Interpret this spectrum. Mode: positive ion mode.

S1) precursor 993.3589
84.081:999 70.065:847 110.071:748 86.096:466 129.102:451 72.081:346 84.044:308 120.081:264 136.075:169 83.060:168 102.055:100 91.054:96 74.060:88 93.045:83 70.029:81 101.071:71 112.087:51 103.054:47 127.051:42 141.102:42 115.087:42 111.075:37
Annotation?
Tentative composition C45H57N10O12S2+. It comes off at 374 s.
Peaks:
m/z 141.102 C7H13N2O+
m/z 136.075 C8H10NO+
m/z 129.102 C6H13N2O+
m/z 127.051 C5H7N2O2+
m/z 120.081 C8H10N+
m/z 115.087 C5H11N2O+
m/z 112.087 C5H10N3+
m/z 110.071 C5H8N3+
m/z 103.054 C8H7+
m/z 102.055 C4H8NO2+
m/z 101.071 C4H9N2O+
m/z 93.045 C5H5N2+
m/z 91.054 C7H7+
m/z 86.096 C5H12N+
m/z 84.081 C5H10N+
m/z 84.044 C4H6NO+
m/z 83.060 C4H7N2+
m/z 74.060 C3H8NO+
m/z 72.081 C4H10N+
m/z 70.065 C4H8N+
m/z 70.029 C3H4NO+

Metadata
Organism: Mus musculus
Acquired on: Q Exactive
Study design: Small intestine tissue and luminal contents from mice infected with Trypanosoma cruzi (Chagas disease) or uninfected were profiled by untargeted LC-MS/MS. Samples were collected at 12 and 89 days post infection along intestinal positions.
Treatment: uninfected control
Health: healthy
Setting: ileum
Method: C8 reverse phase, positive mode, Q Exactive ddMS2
Material: small intestine tissue
Distance from anus: 10 cm
Time: 12 days post infection
Project: Mice GIMap Small-Intestine Positive
